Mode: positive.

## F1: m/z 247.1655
80.946(39)
124.087(100) [C6H10N3+]
125.100(25)
135.961(8)
145.964(5)
153.964(7)
181.096(8)
199.982(12)
Assignment: Ion formula C12H19N6+; adduct and structure open. A better scan would help confirm this. (p = 0.92). Retention 9.1 min.

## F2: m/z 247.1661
80.947(24)
124.086(100) [C6H10N3+]
125.084(16)
135.968(7)
146.073(10)
158.101(11)
189.013(8)
189.110(7)
202.096(7)
223.001(16)
232.114(9)
Assignment: Ion formula C12H19N6+; adduct and structure open. A better scan would help confirm this. (p = 0.92). Retention 9.2 min.

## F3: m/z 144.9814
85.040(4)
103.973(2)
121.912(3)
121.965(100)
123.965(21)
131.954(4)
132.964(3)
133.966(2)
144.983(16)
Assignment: Reads as inorganic or metal-containing ion. A better scan would help confirm this. (p = 0.78). Retention 9.3 min.

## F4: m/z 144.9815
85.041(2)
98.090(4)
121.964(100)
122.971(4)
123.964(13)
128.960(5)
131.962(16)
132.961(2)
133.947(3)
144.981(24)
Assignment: Reads as inorganic or metal-containing ion. (p = 0.80). Retention 9.3 min.

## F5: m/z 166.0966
83.061(6) [C4H7N2+]
84.042(12)
111.063(11)
120.079(6)
120.962(5)
124.086(100) [C6H10N3+]
125.077(17)
126.119(8)
148.077(11)
149.079(13)
166.098(69) [C8H12N3O+ (precursor)]
Assignment: Likely formula C8H11N3O ([M+H]+, ion C8H12N3O+). A better scan would help confirm this. (p = 0.90). Retention 9.4 min.
Candidates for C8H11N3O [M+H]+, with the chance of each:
- N-(2,5-dimethylpyrimidin-4-yl)acetamide, CC(=O)Nc1nc(C)ncc1C (in silico): 0.07
- N-(2,6-dimethylpyrimidin-4-yl)acetamide, CC(=O)Nc1cc(C)nc(C)n1 (in silico): 0.06
- N-(4,6-dimethylpyrimidin-2-yl)acetamide, CC(=O)Nc1nc(C)cc(C)n1: 0.05
- not listed: 0.82

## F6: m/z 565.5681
80.950(4)
133.084(2)
170.027(2)
216.956(2)
233.132(2)
281.296(24) [C18H37N2+]
282.280(100) [C18H36NO+]
283.279(19)
284.312(2)
299.307(16) [C18H39N2O+]
300.303(7)
309.327(11) [C20H41N2+]
310.311(87) [C20H40NO+]
311.312(26)
312.329(2)
327.338(13) [C20H43N2O+]
328.339(12)
565.566(53) [C36H73N2O2+ (precursor)]
Assignment: [M+H]+ of C36H72N2O2; probably N-[2-(hexadecanoylamino)ethyl]octadecanamide, CCCCCCCCCCCCCCCCCC(=O)NCCNC(=O)CCCCCCCCCCCCCCC or a near isomer. (p = 0.72). Retention 9.5 min.
Candidates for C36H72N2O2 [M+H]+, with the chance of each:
- N-[2-(hexadecanoylamino)ethyl]octadecanamide, CCCCCCCCCCCCCCCCCC(=O)NCCNC(=O)CCCCCCCCCCCCCCC: 0.72
- not listed: 0.28

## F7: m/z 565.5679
233.118(4)
281.298(24)
282.278(99) [C18H36NO+]
283.285(11)
284.284(6)
299.305(47) [C18H39N2O+]
300.310(9)
309.324(23) [C20H41N2+]
310.311(100) [C20H40NO+]
311.314(21)
311.771(3)
312.321(5)
327.335(25) [C20H43N2O+]
328.342(16)
498.288(3)
525.409(3)
548.554(6)
565.567(77) [C36H73N2O2+ (precursor)]
Assignment: [M+H]+ of C36H72N2O2; probably N-[2-(hexadecanoylamino)ethyl]octadecanamide, CCCCCCCCCCCCCCCCCC(=O)NCCNC(=O)CCCCCCCCCCCCCCC or a near isomer. (p = 0.72). Retention 9.5 min.
Candidates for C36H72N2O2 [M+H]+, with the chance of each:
- N-[2-(hexadecanoylamino)ethyl]octadecanamide, CCCCCCCCCCCCCCCCCC(=O)NCCNC(=O)CCCCCCCCCCCCCCC: 0.72
- not listed: 0.28

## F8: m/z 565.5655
190.899(6)
202.049(2)
226.955(3)
233.132(2)
281.294(38) [C18H37N2+]
282.279(100) [C18H36NO+]
283.287(17)
298.344(4)
299.305(48) [C18H39N2O+]
300.310(15)
309.327(33) [C20H41N2+]
310.195(3)
310.311(92) [C20H40NO+]
311.309(11)
327.014(2)
327.336(56) [C20H43N2O+]
328.339(16)
565.565(79) [C36H73N2O2+ (precursor)]
Assignment: [M+H]+ of C36H72N2O2; probably N-[2-(hexadecanoylamino)ethyl]octadecanamide, CCCCCCCCCCCCCCCCCC(=O)NCCNC(=O)CCCCCCCCCCCCCCC or a near isomer. (p = 0.72). Retention 9.6 min.
Candidates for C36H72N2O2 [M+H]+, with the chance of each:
- N-[2-(hexadecanoylamino)ethyl]octadecanamide, CCCCCCCCCCCCCCCCCC(=O)NCCNC(=O)CCCCCCCCCCCCCCC: 0.72
- not listed: 0.28

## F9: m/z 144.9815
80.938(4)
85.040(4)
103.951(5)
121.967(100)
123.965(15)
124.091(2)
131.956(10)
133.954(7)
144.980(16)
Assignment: Reads as inorganic or metal-containing ion. A better scan would help confirm this. (p = 0.78). Retention 9.8 min.

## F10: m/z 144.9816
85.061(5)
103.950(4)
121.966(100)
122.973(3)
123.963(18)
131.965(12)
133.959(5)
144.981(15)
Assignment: Reads as inorganic or metal-containing ion. (p = 0.80). Retention 9.9 min.

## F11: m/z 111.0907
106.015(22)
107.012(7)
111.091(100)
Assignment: Ion formula probably C6H11N2+. Retention 9.9 min.

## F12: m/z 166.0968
83.058(7)
107.061(8) [C6H7N2+]
120.077(24)
124.063(11)
124.087(82) [C6H10N3+]
125.045(8)
125.068(18)
136.973(7)
148.081(4)
166.096(100) [C8H12N3O+ (precursor)]
Assignment: Likely formula C8H11N3O ([M+H]+, ion C8H12N3O+). A better scan would help confirm this. (p = 0.71). Retention 9.9 min.

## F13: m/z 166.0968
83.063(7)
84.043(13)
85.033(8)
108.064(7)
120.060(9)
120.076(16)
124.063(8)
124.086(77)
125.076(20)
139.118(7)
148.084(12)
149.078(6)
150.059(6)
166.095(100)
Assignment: Ranked ion formulas (unconfirmed): C8H12N3O+, score 0.52. Top candidate: [M+H]+ of C8H11N3O. Under C8H12N3O+: assigned ions: 124.086 C6H10N3+, 84.043 C4H6NO+. Mass differences fit C2H2O to 124.086. Retention 9.9 min.

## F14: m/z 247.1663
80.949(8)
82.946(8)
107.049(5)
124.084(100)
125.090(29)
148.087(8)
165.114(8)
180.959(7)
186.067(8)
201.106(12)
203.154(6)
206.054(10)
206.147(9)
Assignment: Ion formula C12H19N6+; adduct and structure open. A better scan would help confirm this. Much of the strong signal is not assigned to this ion. Retention 9.9 min.

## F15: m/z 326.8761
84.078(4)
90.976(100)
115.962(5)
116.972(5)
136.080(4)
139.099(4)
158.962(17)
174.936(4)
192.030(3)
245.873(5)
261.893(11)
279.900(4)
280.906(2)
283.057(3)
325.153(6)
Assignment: Reads as salt cluster ion (C2H6O6Cl2Na4K+). (p = 0.97). Retention 9.9 min.

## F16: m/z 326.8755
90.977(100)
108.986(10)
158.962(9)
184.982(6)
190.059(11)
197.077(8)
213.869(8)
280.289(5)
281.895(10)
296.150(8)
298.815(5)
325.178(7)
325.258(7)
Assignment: Reads as salt cluster ion (C2H6O6Cl2Na4K+). A better scan would help confirm this. (p = 0.92). Retention 9.9 min.

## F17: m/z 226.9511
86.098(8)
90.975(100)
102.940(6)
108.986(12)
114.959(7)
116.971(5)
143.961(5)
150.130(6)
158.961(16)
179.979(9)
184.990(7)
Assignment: Reads as salt cluster ion (C3HO4F3Na3+). A better scan would help confirm this. (p = 0.95). Retention 10.0 min.

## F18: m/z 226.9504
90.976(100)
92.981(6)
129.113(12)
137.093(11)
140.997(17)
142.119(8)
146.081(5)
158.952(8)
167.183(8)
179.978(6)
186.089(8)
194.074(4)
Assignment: Reads as salt cluster ion (C3HO4F3Na3+). A better scan would help confirm this. (p = 0.95). Retention 10.0 min.

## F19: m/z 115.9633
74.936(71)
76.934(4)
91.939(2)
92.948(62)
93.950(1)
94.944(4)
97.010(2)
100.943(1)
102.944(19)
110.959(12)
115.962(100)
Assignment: Reads as inorganic or metal-containing ion. (p = 0.80). Retention 10.0 min.

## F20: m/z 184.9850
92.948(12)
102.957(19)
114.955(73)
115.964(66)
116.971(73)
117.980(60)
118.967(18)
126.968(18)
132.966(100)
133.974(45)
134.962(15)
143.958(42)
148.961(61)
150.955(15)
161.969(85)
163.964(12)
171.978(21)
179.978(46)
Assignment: Reads as inorganic or metal-containing ion. (p = 0.80). Retention 10.0 min.

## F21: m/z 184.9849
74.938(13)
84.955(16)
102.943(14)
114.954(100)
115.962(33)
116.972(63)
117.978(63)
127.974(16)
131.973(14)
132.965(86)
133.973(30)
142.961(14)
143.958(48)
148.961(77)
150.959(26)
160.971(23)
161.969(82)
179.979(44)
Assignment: Reads as inorganic or metal-containing ion. (p = 0.80). Retention 10.0 min.

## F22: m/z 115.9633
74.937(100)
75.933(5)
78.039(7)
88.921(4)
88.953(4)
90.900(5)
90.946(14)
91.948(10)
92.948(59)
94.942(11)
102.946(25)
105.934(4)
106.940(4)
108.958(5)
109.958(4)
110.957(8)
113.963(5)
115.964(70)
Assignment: Reads as inorganic or metal-containing ion. (p = 0.80). Retention 10.0 min.

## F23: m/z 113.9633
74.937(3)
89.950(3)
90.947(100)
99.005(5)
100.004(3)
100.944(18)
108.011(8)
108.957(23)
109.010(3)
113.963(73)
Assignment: Reads as inorganic or metal-containing ion. (p = 0.80). Retention 10.1 min.

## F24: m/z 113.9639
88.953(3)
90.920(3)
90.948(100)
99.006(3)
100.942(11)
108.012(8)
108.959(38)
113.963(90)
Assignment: Reads as inorganic or metal-containing ion. (p = 0.80). Retention 10.1 min.

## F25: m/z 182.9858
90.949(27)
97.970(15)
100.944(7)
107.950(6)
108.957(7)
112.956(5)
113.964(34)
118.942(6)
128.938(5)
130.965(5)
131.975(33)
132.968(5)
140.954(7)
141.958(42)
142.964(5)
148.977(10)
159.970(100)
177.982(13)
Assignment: Reads as inorganic or metal-containing ion. (p = 0.80). Retention 10.1 min.

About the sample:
Study organism: Escherichia coli
Mass spectrometer: maXis 4G
Preparation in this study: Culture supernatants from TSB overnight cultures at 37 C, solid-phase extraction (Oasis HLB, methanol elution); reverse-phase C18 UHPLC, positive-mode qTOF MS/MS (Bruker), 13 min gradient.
Medium: tryptic soy broth
Material: culture supernatant
Extract: solid-phase extraction, methanol eluate
Data set: AMG Bloom Attack
MassIVE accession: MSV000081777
